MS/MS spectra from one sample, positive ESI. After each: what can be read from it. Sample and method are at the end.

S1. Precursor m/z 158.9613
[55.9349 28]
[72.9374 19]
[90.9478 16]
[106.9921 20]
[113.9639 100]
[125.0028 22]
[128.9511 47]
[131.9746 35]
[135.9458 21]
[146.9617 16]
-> Reads as inorganic or metal-containing ion. Estimated probability 0.80. Eluted at 30 s.

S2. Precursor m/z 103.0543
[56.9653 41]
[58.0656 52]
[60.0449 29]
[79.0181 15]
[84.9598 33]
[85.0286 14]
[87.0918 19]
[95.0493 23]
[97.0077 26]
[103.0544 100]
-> Ion formula C8H7+; adduct and structure open. Possibly formed in the source. Some main peaks are unassigned, so the spectrum may be mixed. Eluted at 31 s.

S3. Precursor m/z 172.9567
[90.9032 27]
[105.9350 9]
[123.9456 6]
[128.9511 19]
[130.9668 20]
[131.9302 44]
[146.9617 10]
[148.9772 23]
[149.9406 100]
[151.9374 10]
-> Reads as inorganic or metal-containing ion. Estimated probability 0.80. Eluted at 33 s.

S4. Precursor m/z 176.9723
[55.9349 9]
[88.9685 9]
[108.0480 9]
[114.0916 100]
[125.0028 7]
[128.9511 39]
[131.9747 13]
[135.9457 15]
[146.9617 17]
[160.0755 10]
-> Reads as inorganic or metal-containing ion. Estimated probability 0.80. Eluted at 33 s.

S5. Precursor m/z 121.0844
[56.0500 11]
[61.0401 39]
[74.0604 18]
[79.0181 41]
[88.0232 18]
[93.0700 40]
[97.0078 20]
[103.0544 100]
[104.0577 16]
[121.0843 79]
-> Tentative composition C8H10N+. What was isolated is the M+1 isotope of that ion. Eluted at 33 s.

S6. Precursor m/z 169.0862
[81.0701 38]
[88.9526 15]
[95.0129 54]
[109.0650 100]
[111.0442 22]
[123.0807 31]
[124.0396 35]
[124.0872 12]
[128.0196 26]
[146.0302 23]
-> C9H13O3+; most likely C9H12O3 as [M+H]+. No structure assigned. Estimated probability 0.85. Eluted at 35 s.
Candidates for C9H12O3 [M+H]+, with the chance of each: 1-Ipomeanol, CC(=O)CCC(O)c1ccoc1, p=11%; other, p=89%
Peak assignments: 81.0701: C6H9+ (C3H4O3 lost); 95.0129: C5H3O2+ (C4H10O lost); 109.0650: C7H9O+ (C2H4O2 lost); 111.0442: C6H7O2+ (C3H6O lost); 123.0807: C8H11O+ (CH2O2 lost)

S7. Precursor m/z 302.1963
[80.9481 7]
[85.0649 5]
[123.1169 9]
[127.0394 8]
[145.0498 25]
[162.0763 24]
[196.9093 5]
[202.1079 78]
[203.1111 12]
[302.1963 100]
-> [M+H]+ of C15H27NO5, probably CC1(C)CC(O)CC(C)(C)N1CCOC(=O)CCC(=O)O. Estimated probability 0.70. Eluted at 29 s.
Candidates for C15H27NO5 [M+H]+, with the chance of each: CC1(C)CC(O)CC(C)(C)N1CCOC(=O)CCC(=O)O, p=70%; other, p=30%
Peak assignments: 85.0649: C5H9O+; 123.1169: C9H15+; 127.0394: C6H7O3+; 145.0498: C6H9O4+ (*CCOC(=O)CCC(=O)O); 162.0763: C6H12NO4+; 202.1079: C9H16NO4+; 302.1963: C15H28NO5+ precursor

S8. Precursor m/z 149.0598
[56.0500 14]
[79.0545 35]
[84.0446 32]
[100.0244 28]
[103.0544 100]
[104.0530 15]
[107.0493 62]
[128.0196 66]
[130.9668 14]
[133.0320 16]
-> C9H9O2+; most likely C9H8O2 as [M+H]+. No structure assigned. Some main peaks are unassigned, so the spectrum may be mixed. Eluted at 31 s.
